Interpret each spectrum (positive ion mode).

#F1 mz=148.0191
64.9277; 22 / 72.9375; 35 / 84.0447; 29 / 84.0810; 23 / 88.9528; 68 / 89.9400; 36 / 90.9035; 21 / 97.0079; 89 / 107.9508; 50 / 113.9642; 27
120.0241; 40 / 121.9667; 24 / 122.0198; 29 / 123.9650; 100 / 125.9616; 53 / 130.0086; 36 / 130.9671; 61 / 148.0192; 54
Neutral losses: H2O to 130.0086, CO to 120.0241. Retention time: 7 s.

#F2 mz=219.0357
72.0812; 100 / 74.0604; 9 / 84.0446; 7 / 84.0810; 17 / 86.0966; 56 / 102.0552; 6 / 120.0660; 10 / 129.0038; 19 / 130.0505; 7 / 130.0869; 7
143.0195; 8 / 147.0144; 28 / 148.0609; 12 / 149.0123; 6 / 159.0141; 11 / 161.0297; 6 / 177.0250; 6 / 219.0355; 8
Neutral losses: C2H4O2 to 159.0141. By mass alone: 148.0609 C5H10NO4+. Retention time: 19 s.

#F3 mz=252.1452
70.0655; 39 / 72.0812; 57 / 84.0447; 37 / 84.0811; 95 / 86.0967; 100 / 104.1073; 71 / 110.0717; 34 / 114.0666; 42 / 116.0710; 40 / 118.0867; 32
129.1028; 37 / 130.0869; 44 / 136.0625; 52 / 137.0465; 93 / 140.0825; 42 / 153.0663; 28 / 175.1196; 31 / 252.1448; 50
Formula candidates: C11H18N5O2+, score 0.43. Neutral losses: C6H12O6 to 72.0812. By mass alone: 137.0465 C5H5N4O+, 86.0967 C5H12N+, 84.0811 C5H10N+. Commonly read as 86.0967 (leucine or isoleucine immonium), 84.0811 (lysine or pipecolate immonium), though other structures fit. Retention time: 20 s.

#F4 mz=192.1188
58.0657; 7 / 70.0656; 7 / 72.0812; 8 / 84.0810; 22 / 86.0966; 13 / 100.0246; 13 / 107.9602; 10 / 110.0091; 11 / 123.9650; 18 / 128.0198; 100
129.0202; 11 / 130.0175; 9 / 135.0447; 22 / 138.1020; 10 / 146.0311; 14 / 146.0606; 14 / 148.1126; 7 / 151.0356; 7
By mass alone: 72.0812 C4H10N+, 70.0656 C4H8N+, 58.0657 C3H8N+. Retention time: 41 s.

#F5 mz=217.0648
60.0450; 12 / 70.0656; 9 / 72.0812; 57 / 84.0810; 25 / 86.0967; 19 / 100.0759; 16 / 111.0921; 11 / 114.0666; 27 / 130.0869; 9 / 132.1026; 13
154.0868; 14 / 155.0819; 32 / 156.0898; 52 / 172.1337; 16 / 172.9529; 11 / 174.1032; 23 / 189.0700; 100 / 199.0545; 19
Fragment formulas: 189.0700 C7H13N2O2S+, 155.0819 C7H11N2O2+, 84.0810 C5H10N+, 72.0812 C4H10N+. Tentative composition C8H13N2O3S+. Retention time: 44 s.

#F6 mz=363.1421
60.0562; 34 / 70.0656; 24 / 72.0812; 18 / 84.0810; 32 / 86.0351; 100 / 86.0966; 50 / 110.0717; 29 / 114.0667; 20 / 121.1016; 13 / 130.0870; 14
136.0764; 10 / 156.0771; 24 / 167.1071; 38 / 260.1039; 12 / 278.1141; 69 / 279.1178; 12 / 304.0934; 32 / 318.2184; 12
Formula candidates: C15H19N6O5+, score 0.26. By mass alone: 110.0717 C5H8N3+, 86.0966 C5H12N+, 84.0810 C5H10N+. Commonly read as 110.0717 (histidine immonium), 86.0966 (leucine or isoleucine immonium), 84.0810 (lysine or pipecolate immonium), though other structures fit. Retention time: 44 s.

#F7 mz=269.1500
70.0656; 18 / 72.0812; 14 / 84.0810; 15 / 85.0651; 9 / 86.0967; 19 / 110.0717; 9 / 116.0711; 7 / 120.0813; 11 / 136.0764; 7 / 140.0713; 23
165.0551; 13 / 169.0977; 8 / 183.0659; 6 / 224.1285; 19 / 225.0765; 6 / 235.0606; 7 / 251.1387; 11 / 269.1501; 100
Main product ions: 224.1285 C12H18NO3+, 140.0713 C7H10NO2+. Tentative composition C13H21N2O4+. Retention time: 57 s.

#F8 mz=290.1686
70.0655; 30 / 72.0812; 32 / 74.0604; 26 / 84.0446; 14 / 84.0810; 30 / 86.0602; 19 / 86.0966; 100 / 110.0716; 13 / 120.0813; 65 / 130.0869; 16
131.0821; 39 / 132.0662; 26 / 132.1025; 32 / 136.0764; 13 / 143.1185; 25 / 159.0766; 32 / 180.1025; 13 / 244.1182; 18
By mass alone: 120.0813 C8H10N+, 86.0966 C5H12N+, 72.0812 C4H10N+. Commonly read as 120.0813 (phenylalanine immonium), 86.0966 (leucine or isoleucine immonium), though other structures fit. Retention time: 59 s.

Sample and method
Species: Mus musculus
MS platform: Q-Exactive
Genotype: Apoe knockout
Material: feces
Data set: ApoEKO IHC mousegut
Accession: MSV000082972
